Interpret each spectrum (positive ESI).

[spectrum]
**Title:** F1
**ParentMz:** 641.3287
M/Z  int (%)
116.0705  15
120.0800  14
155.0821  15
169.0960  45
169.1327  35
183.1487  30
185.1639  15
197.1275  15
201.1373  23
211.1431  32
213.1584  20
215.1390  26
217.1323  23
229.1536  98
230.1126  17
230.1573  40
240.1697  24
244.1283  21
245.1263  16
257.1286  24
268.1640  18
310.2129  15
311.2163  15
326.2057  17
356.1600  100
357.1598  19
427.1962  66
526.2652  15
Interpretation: C32H45N6O8+; most likely C32H44N6O8 as [M+H]+. No structure assigned. Estimated probability 0.81. RT = 3.9 min.
Annotated peaks: 116.0705 C5H10NO2+ | 120.0800 C8H10N+ | 155.0821 C7H11N2O2+ | 169.1327 C9H17N2O+ | 183.1487 C10H19N2O+ | 185.1639 C10H21N2O+ | 197.1275 C10H17N2O2+ | 201.1373 C13H17N2+ | 211.1431 C11H19N2O2+ | 215.1390 C10H19N2O3+ | 229.1536 C11H21N2O3+ | 230.1126 C9H16N3O4+ | 244.1283 C10H18N3O4+ | 257.1286 C15H17N2O2+ | 310.2129 C16H28N3O3+ | 526.2652 C27H36N5O6+
Ranked candidates for C32H44N6O8 [M+H]+: CC(NC(=O)C1CCCN1C(=O)C(Cc1ccccc1)NC(=O)C1CCC(=O)N1)C(=O)NC(C(=O)N1CCCC1C(=O)O)C(C)C (in silico) 0.10 | something else 0.90

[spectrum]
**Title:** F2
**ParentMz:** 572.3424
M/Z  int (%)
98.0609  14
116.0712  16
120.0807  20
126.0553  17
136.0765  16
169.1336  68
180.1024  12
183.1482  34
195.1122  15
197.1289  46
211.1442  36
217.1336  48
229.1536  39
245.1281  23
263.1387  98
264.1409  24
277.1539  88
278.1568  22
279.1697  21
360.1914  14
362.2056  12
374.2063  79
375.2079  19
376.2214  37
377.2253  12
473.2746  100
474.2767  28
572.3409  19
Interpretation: [M+H]+ of C30H45N5O6; a weak lead is CC(C)CC(NC(=O)C(Cc1ccccc1)NC(=O)C1CCCN1C(=O)C1CCCN1C(=O)C(N)C(C)C)C(=O)O or something close to it. Estimated probability 0.51. RT = 3.9 min.
Annotated peaks: 98.0609 C5H8NO+ | 116.0712 C5H10NO2+ | 120.0807 C8H10N+ | 126.0553 C6H8NO2+ | 136.0765 C8H10NO+ | 169.1336 C9H17N2O+ | 180.1024 C10H14NO2+ | 183.1482 C10H19N2O+ | 195.1122 C10H15N2O2+ | 197.1289 C10H17N2O2+ | 211.1442 C11H19N2O2+ | 217.1336 C13H17N2O+ | 229.1536 C11H21N2O3+ | 245.1281 C14H17N2O2+ | 263.1387 C14H19N2O3+ | 473.2746 C25H37N4O5+ | 572.3409 C30H46N5O6+ (precursor)

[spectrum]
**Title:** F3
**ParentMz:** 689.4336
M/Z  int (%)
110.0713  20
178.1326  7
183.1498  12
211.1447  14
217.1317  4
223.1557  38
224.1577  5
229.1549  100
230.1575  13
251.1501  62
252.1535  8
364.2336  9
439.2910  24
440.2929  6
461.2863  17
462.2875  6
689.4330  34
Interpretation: C34H57N8O7+; most likely C34H56N8O7 as [M+H]+. No structure assigned. Estimated probability 0.97. RT = 4.0 min.
Annotated peaks: 110.0713 C5H8N3+ | 178.1326 C10H16N3+ | 183.1498 C10H19N2O+ | 211.1447 C11H19N2O2+ | 229.1549 C11H21N2O3+ | 689.4330 C34H57N8O7+ (precursor)
Ranked candidates for C34H56N8O7 [M+H]+: CC(C)CC(NC(=O)C1CCCN1C(=O)C(CC(C)C)NC(=O)C1CCCN1C(=O)C(CC(C)C)NC(=O)C(N)Cc1cnc[nH]1)C(=O)O 0.28 | something else 0.72

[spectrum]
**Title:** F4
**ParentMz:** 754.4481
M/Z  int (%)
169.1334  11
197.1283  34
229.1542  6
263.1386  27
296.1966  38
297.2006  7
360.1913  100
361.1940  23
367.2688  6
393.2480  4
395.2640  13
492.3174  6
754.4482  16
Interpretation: C39H60N7O8+; most likely C39H59N7O8 as [M+H]+. No structure assigned. Class: Polypeptides. Estimated probability 0.88. RT = 4.0 min.
Annotated peaks: 169.1334 C9H17N2O+ | 197.1283 C10H17N2O2+ | 229.1542 C11H21N2O3+ | 263.1386 C14H19N2O3+ | 754.4482 C39H60N7O8+ (precursor)
Ranked candidates for C39H59N7O8 [M+H]+: CC(C)C(N)C(=O)N1CCCC1C(=O)NC(C(=O)NC(C(=O)N1CCCC1C(=O)N1CCCC1C(=O)NC(Cc1ccccc1)C(=O)O)C(C)C)C(C)C (in silico) 0.12 | something else 0.88

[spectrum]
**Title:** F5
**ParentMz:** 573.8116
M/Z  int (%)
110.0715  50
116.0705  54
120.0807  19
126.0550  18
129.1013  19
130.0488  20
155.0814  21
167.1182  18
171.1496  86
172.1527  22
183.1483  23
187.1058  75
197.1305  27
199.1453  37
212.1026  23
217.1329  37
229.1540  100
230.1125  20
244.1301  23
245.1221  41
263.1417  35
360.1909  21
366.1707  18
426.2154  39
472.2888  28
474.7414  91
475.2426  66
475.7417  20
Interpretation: By mass alone: 116.0705 C5H10NO2+. RT = 4.1 min

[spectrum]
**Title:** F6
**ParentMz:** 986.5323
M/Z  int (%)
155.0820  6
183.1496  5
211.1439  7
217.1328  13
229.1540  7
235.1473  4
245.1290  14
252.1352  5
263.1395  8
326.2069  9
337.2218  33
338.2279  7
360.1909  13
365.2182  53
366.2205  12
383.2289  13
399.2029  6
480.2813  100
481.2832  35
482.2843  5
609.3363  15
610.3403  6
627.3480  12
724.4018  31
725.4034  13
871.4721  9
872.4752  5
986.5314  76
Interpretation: [M+H]+ of C51H71N9O11; a weak lead is CCC(C)C(NC(=O)C1CCCN1C(=O)CNC(=O)C1CCCN1C(=O)C(Cc1ccccc1)NC(=O)C1CCCN1C(=O)C(Cc1ccc(O)cc1)NC(=O)C(N)C(C)C)C(=O)N1CCCC1C(=O)O or something close to it. Class: Carboxylic acids and derivatives. Estimated probability 0.53. RT = 4.1 min.
Annotated peaks: 155.0820 C7H11N2O2+ | 183.1496 C10H19N2O+ | 217.1328 C13H17N2O+ | 235.1473 C18H19+ | 252.1352 C12H18N3O3+ | 986.5314 C51H72N9O11+ (precursor)
Ranked candidates for C51H71N9O11 [M+H]+: CCC(C)C(NC(=O)C1CCCN1C(=O)CNC(=O)C1CCCN1C(=O)C(Cc1ccccc1)NC(=O)C1CCCN1C(=O)C(Cc1ccc(O)cc1)NC(=O)C(N)C(C)C)C(=O)N1CCCC1C(=O)O 0.53 | CC(C)CC(NC(=O)C1CCCN1C(=O)CNC(=O)C1CCCN1C(=O)C(Cc1ccccc1)NC(=O)C1CCCN1C(=O)C(Cc1ccc(O)cc1)NC(=O)C(N)C(C)C)C(=O)N1CCCC1C(=O)O (in silico) 0.03 | something else 0.44

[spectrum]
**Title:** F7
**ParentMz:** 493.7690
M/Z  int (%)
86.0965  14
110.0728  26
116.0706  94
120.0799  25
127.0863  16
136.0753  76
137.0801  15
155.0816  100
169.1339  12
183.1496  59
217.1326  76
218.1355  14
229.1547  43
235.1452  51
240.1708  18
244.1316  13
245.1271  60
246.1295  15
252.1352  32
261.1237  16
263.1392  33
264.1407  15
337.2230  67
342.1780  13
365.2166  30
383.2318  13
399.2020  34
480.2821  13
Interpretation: By mass alone: 116.0706 C5H10NO2+, 86.0965 C5H12N+. RT = 4.1 min

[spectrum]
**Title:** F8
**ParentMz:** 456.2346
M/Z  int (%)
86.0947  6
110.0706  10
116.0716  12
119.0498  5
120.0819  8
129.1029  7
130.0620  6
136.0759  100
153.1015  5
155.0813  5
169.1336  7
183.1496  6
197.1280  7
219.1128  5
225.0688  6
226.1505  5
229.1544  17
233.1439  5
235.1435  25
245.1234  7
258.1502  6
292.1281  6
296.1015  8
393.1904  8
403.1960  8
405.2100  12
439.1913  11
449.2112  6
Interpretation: By mass alone: 116.0716 C5H10NO2+, 86.0947 C5H12N+. RT = 4.1 min

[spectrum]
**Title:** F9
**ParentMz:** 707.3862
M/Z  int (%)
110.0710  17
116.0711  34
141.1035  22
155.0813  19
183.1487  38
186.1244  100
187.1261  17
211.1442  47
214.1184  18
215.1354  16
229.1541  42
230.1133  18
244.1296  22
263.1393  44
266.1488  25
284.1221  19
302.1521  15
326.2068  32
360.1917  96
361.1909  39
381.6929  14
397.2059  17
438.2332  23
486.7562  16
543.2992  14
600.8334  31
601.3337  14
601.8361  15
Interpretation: By mass alone: 116.0711 C5H10NO2+. RT = 4.2 min

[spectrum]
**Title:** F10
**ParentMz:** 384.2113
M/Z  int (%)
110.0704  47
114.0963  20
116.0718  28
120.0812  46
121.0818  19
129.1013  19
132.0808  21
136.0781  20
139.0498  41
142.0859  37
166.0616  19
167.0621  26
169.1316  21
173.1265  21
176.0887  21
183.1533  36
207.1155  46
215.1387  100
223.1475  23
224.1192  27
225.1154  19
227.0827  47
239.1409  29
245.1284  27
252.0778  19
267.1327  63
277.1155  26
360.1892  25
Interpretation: By mass alone: 116.0718 C5H10NO2+. RT = 4.2 min

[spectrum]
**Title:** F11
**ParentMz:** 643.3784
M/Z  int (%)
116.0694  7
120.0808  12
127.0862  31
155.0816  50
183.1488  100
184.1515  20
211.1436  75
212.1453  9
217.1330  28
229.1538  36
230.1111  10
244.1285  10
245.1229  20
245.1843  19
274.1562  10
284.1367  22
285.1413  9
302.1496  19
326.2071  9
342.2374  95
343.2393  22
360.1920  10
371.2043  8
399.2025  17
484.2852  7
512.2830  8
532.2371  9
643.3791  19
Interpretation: [M+H]+ of C33H50N6O7; a weak lead is CCC(C)C(NC(=O)C1CCCN1C(=O)C(Cc1ccccc1)NC(=O)C1CCCN1C(=O)CN)C(=O)NC(CC(C)C)C(=O)O or something close to it. Class: Polypeptides. Estimated probability 0.50. RT = 4.2 min.
Annotated peaks: 120.0808 C8H10N+ | 127.0862 C6H11N2O+ | 155.0816 C7H11N2O2+ | 183.1488 C10H19N2O+ | 211.1436 C11H19N2O2+ | 217.1330 C13H17N2O+ | 229.1538 C11H21N2O3+ | 244.1285 C10H18N3O4+ | 245.1843 C12H25N2O3+ | 512.2830 C27H38N5O5+ | 643.3791 C33H51N6O7+ (precursor)
Ranked candidates for C33H50N6O7 [M+H]+: CCC(C)C(NC(=O)C(NC(=O)C1CCCN1C(=O)C(Cc1ccccc1)NC(=O)C1CCCN1C(=O)CN)C(C)CC)C(=O)O 0.09 | CCC(C)C(NC(=O)C1CCCN1C(=O)C(Cc1ccccc1)NC(=O)C1CCCN1C(=O)CN)C(=O)NC(CC(C)C)C(=O)O 0.03 | something else 0.88

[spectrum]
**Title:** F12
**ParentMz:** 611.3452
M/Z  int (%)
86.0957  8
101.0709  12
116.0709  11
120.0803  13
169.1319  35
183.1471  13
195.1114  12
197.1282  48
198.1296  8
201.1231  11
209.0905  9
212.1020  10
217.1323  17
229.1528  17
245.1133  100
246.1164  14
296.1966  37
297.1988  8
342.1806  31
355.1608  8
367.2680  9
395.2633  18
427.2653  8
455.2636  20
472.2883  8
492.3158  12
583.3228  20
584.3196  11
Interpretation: By mass alone: 116.0709 C5H10NO2+, 101.0709 C4H9N2O+, 86.0957 C5H12N+. RT = 4.2 min

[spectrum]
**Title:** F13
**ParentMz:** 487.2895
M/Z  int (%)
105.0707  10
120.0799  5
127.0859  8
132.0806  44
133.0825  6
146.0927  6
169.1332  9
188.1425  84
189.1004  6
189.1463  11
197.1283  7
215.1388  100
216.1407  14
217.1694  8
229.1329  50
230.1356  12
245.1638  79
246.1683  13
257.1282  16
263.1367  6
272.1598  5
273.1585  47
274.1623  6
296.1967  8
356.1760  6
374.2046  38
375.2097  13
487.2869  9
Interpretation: C26H39N4O5+; most likely C26H38N4O5 as [M+H]+. No structure assigned. Estimated probability 0.76. RT = 4.2 min.
Annotated peaks: 105.0707 C8H9+ | 120.0799 C8H10N+ | 127.0859 C6H11N2O+ | 132.0806 C9H10N+ | 146.0927 C5H12N3O2+ | 169.1332 C9H17N2O+ | 188.1425 C13H18N+ | 197.1283 C10H17N2O2+ | 215.1388 C10H19N2O3+ | 217.1694 C14H21N2+ | 229.1329 C14H17N2O+ | 257.1282 C15H17N2O2+ | 272.1598 C12H22N3O4+ | 296.1967 C15H26N3O3+ | 356.1760 C23H22N3O+ | 374.2046 C20H28N3O4+ | 487.2869 C26H39N4O5+ (precursor)

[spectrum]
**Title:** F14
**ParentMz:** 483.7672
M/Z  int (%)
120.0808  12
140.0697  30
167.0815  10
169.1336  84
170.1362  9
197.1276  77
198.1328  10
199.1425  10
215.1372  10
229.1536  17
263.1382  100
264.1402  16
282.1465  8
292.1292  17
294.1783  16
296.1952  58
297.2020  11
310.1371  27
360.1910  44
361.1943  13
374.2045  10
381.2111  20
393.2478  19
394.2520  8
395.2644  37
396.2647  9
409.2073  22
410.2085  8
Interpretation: No annotation. RT = 4.2 min

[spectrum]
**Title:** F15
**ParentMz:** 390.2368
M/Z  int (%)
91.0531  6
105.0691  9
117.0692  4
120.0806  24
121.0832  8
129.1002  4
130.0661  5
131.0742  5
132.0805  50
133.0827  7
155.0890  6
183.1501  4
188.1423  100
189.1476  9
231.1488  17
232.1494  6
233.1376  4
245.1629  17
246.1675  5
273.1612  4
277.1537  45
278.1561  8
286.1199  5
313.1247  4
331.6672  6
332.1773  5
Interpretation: Ion formula probably C21H32N3O4+. Estimated probability 0.78. RT = 4.2 min.
Annotated peaks: 91.0531 C7H7+ | 105.0691 C8H9+ | 117.0692 C9H9+ | 120.0806 C8H10N+ | 130.0661 C9H8N+ | 132.0805 C9H10N+ | 183.1501 C10H19N2O+ | 188.1423 C13H18N+ | 231.1488 C14H19N2O+ | 273.1612 C16H21N2O2+ | 277.1537 C15H21N2O3+

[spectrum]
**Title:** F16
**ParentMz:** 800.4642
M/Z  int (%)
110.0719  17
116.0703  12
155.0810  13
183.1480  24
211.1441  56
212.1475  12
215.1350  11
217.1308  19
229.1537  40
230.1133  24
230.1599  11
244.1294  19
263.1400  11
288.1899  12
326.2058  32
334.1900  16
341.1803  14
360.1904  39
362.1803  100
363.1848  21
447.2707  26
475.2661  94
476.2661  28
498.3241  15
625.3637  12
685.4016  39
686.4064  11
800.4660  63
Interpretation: Ion formula probably C40H62N7O10+. A better scan would help confirm this. Estimated probability 0.60. RT = 4.2 min.
Annotated peaks: 110.0719 C5H8N3+ | 116.0703 C5H10NO2+ | 155.0810 C7H11N2O2+ | 211.1441 C11H19N2O2+ | 217.1308 C8H17N4O3+ | 229.1537 C11H21N2O3+ | 263.1400 C14H19N2O3+

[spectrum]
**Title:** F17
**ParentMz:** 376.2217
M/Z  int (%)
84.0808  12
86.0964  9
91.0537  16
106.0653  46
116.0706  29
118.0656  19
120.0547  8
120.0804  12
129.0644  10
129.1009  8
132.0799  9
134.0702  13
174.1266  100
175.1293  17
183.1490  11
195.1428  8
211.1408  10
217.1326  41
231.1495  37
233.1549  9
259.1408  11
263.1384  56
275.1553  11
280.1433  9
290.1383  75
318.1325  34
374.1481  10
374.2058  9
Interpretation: Ion formula probably C20H30N3O4+. Class: Carboxylic acids and derivatives. A better scan would help confirm this. Estimated probability 0.86. RT = 4.2 min.
Annotated peaks: 84.0808 C5H10N+ | 86.0964 C5H12N+ | 91.0537 C7H7+ | 106.0653 C7H8N+ | 116.0706 C5H10NO2+ | 118.0656 C8H8N+ | 120.0547 C6H6N3+ | 120.0804 C8H10N+ | 129.0644 C5H9N2O2+ | 129.1009 C6H13N2O+ | 132.0799 C9H10N+ | 134.0702 C7H8N3+ | 174.1266 C12H16N+ | 183.1490 C10H19N2O+ | 217.1326 C13H17N2O+ | 231.1495 C14H19N2O+ | 263.1384 C14H19N2O3+ | 275.1553 C19H19N2+ | 280.1433 C17H18N3O+ | 290.1383 C16H20NO4+

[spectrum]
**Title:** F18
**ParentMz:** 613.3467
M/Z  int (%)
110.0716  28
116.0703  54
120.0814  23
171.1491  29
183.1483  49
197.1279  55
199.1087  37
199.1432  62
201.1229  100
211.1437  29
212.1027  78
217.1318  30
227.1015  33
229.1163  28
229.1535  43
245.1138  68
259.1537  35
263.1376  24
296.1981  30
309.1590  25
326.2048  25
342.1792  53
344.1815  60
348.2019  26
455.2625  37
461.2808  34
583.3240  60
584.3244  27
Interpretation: By mass alone: 116.0703 C5H10NO2+. RT = 4.3 min

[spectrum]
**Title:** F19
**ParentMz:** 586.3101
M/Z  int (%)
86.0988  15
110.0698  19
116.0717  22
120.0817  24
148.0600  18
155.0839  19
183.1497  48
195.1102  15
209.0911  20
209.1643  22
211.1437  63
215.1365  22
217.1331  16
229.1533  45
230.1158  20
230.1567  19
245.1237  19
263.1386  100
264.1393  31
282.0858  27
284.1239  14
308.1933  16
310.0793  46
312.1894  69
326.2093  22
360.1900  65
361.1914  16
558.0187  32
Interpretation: C26H44N5O10+; most likely C26H43N5O10 as [M+H]+. No structure assigned. A better scan would help confirm this. Estimated probability 0.71. RT = 4.3 min.
Annotated peaks: 110.0698 C5H8N3+ | 116.0717 C5H10NO2+ | 120.0817 C8H10N+ | 155.0839 C12H11+ | 183.1497 C10H19N2O+ | 209.0911 C10H13N2O3+ | 209.1643 C12H21N2O+ | 211.1437 C11H19N2O2+ | 217.1331 C13H17N2O+ | 229.1533 C11H21N2O3+ | 245.1237 C9H17N4O4+ | 263.1386 C14H19N2O3+ | 284.1239 C12H18N3O5+ | 308.1933 C11H26N5O5+

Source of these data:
Source given for the study: environmental samples
Mass spectrometer: maXis
Preparation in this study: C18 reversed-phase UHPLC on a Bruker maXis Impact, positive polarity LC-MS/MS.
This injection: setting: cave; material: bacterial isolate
Data set: Cave Bacteria Metabolic Profiling
